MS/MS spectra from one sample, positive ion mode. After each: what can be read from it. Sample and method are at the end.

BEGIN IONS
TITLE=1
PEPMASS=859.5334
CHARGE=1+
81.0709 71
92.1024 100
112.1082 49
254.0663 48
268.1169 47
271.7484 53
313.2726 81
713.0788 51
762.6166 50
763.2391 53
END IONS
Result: Ion formula probably C45H80O13P+. Some main peaks are unassigned, so the spectrum may be mixed. Observed at 2.5 min. CE 30.

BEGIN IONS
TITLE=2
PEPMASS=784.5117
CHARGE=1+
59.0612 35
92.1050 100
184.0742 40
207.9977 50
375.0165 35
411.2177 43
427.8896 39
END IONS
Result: The ion is C40H76NNaO10P+. This scan alone may not settle the call. Some main peaks are unassigned, so the spectrum may be mixed. Observed at 2.5 min. CE 30.

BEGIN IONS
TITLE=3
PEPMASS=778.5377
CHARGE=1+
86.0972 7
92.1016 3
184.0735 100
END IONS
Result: Ion formula probably C42H78NNaO8P+. This ion alone may not settle the call. Confidence 0.90. Observed at 2.6 min. CE 30.
Peak formulas, by exact mass: 86.0972: C5H12N+

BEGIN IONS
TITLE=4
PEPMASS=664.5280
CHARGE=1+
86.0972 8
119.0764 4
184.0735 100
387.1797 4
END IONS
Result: Likely formula C36H74NO7P ([M+H]+, ion C36H75NO7P+). Confidence 0.82. Observed at 2.6 min. CE 30.
Peak formulas, by exact mass: 86.0972: C5H12N+ | 184.0735: C5H15NO4P+

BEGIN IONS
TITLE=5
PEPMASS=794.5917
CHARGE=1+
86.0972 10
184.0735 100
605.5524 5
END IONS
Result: Tentatively the lipid PC O-34:1;O3 (C42H84NO10P, [M+H]+). Confidence 0.66. Observed at 2.7 min. CE 30.
Peak formulas, by exact mass: 86.0972: C5H12N+ | 184.0735: C5H15NO4P+ | 605.5524: C39H73O4+

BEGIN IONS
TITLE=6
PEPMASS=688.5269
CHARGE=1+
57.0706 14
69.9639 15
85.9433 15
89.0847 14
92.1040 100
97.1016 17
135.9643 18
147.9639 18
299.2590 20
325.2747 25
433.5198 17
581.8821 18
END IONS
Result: Ion formula probably C38H75NO7P+. Some main peaks are unassigned, so the spectrum may be mixed. Observed at 2.9 min. CE 30.

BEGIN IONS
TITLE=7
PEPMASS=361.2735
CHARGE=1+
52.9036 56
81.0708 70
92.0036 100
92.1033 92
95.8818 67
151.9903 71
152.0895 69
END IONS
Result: Ion formula probably C23H37O3+. May be an in-source fragment. Some main peaks are unassigned, so the spectrum may be mixed. Observed at 2.9 min. CE 30.

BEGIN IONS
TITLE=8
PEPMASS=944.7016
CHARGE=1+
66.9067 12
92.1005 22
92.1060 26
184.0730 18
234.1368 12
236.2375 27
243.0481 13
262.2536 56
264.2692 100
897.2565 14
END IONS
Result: Likely formula C52H97NO13 ([M+H]+, ion C52H98NO13+). Confidence 0.90. Observed at 2.9 min. CE 30.
Peak formulas, by exact mass: 236.2375: C16H30N+ | 262.2536: C18H32N+ | 264.2692: C18H34N+

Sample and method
Sample origin: Homo sapiens
Instrument: Thermo Q Exactive Orbitrap
Sample metadata: method: positive ion mode, C18 reversed phase; strain: A375; material: melanoma cells; extract: methanol; chromatography: Reversed phase; Phenomenex Kinetex C18 (30 x 2.1mm,1.7 um)
Project: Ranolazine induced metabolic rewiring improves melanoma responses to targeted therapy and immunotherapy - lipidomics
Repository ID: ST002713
